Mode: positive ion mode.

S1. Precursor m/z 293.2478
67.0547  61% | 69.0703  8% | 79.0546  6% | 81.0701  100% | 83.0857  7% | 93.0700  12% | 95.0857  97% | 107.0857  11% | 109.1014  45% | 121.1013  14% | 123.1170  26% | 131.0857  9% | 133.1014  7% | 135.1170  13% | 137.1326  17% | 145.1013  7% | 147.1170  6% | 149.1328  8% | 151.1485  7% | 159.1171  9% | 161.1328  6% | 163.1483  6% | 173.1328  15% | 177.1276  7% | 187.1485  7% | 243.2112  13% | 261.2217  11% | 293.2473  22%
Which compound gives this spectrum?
A weak lead: FA 18:3 methyl ester, C19H32O2, [M+H]+. (p = 0.59). RT 11.6 min.
Peaks:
293.2473 precursor
261.2217 C18H29O+ (loss of CH4O)
243.2112 C18H27+ (loss of CH6O2)
177.1276 C12H17O+
163.1483 C12H19+
161.1328 C12H17+
159.1171 C12H15+
151.1485 C11H19+
149.1328 C11H17+
147.1170 C11H15+
145.1013 C11H13+
137.1326 C10H17+
135.1170 C10H15+
133.1014 C10H13+
131.0857 C10H11+
123.1170 C9H15+
109.1014 C8H13+
107.0857 C8H11+
95.0857 C7H11+
93.0700 C7H9+
83.0857 C6H11+
81.0701 C6H9+
79.0546 C6H7+
69.0703 C5H9+
67.0547 C5H7+

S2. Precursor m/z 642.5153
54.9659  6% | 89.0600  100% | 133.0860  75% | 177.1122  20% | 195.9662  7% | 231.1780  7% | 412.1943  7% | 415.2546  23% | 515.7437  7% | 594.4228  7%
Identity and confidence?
Ion C33H72NO10+, likely [M+NH4]+ of C33H68O10; structure open. (p = 0.86). RT 11.6 min.
Ranked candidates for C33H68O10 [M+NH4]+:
CCCCCCCCCCCCCCCOCCOCCOCCOCCOCCOCCOCCOCCOCCO: 46%
CCCCCCCCCCCCCC(C)OCCOCCOCCOCCOCCOCCOCCOCCOCCO (in silico): 3%
not listed: 51%
Peaks:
415.2546 C18H39O10+
177.1122 C8H17O4+
133.0860 C6H13O3+
89.0600 C4H9O2+

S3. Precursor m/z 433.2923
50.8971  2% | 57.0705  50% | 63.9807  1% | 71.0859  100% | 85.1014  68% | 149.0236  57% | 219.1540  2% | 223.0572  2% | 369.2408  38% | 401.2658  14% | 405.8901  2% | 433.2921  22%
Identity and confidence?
Mass differences fit CH4O to 401.2658. Low-mass fragments fit 85.1014 C6H13+, 71.0859 C5H11+, 57.0705 C4H9+. Formula candidates: C24H42NaO5+, score 0.11. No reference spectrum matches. RT 11.6 min.

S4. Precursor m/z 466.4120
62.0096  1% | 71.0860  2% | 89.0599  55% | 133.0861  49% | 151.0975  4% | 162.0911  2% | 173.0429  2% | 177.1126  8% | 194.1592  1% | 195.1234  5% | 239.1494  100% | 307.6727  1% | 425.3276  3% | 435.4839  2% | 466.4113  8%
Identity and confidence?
Ion C25H56NO6+, likely [M+NH4]+ of C25H52O6; structure open. (p = 0.89). RT 11.7 min.
Ranked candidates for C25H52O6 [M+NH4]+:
CCCCCCCCCCCCCCCOCCOCCOCCOCCOCCO: 29%
CCCCCCCCCCCCCC(C)OCCOCCOCCOCCOCCO (in silico): 6%
not listed: 65%
Peaks:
466.4113 precursor
239.1494 C10H23O6+
195.1234 C8H19O5+

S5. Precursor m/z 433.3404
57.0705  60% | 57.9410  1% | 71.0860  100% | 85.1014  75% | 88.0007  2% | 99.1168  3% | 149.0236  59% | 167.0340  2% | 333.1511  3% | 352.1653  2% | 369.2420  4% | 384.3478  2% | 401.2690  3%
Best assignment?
Low-mass fragments fit 85.1014 C6H13+, 71.0860 C5H11+, 57.0705 C4H9+. Formula: undetermined. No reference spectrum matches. RT 11.7 min.

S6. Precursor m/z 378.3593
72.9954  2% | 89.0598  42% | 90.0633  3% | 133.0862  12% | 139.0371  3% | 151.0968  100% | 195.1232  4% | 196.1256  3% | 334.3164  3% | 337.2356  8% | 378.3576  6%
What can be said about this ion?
Best ion formula, uncertain: C21H48NO4+. (p = 0.62). RT 11.7 min.
Ranked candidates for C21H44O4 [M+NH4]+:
2-[2-(2-pentadecoxyethoxy)ethoxy]ethanol, CCCCCCCCCCCCCCCOCCOCCOCCO: 47%
not listed: 53%
Peaks:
378.3576 precursor
151.0968 C6H15O4+

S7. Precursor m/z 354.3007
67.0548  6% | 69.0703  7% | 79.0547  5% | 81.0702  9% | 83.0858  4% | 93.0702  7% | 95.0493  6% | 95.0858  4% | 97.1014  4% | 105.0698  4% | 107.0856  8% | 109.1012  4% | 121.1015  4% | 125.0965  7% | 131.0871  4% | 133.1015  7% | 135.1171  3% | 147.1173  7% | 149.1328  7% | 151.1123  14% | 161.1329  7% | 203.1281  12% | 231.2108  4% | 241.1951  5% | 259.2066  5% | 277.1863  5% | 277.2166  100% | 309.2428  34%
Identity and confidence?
A weak lead: FA 21:3;O, C21H36O3, [M+NH4]+. (p = 0.61). RT 11.7 min.
Peaks:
309.2428 C19H33O3+ (loss of C2H7N)
277.2166 C18H29O2+ (loss of C3H11NO)
259.2066 C18H27O+ (loss of C3H13NO2)
241.1951 C18H25+
161.1329 C12H17+
151.1123 C10H15O+
149.1328 C11H17+
147.1173 C11H15+
133.1015 C10H13+
125.0965 C8H13O+
107.0856 C8H11+
105.0698 C8H9+
97.1014 C7H13+
95.0493 C6H7O+
93.0702 C7H9+
83.0858 C6H11+
81.0702 C6H9+
79.0547 C6H7+
69.0703 C5H9+
67.0548 C5H7+

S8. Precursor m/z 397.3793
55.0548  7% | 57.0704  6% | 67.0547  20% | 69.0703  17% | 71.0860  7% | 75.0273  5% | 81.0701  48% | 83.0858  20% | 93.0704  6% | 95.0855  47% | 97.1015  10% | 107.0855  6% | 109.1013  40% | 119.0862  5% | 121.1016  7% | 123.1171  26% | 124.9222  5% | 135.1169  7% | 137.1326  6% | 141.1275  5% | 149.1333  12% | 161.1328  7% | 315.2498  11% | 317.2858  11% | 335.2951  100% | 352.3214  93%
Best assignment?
Mass differences fit C2H7N to 352.3214. Low-mass fragments fit 161.1328 C12H17+, 149.1333 C11H17+, 141.1275 C9H17O+, 137.1326 C10H17+, 135.1169 C10H15+, 123.1171 C9H15+, 119.0862 C9H11+, 109.1013 C8H13+, 107.0855 C8H11+, 97.1015 C7H13+, 95.0855 C7H11+, 93.0704 C7H9+, 83.0858 C6H11+, 81.0701 C6H9+, 71.0860 C5H11+, 69.0703 C5H9+, 67.0547 C5H7+, 57.0704 C4H9+, 55.0548 C4H7+. Formula candidates: C24H49N2O2+, score 0.37. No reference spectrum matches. RT 11.7 min.

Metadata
Instrument: Q Exactive
This injection: method: reverse phase C18, positive ESI, Q Exactive; extract: methanol-water 1:1; material: Tomato
Project: Burger ingredients common human diet
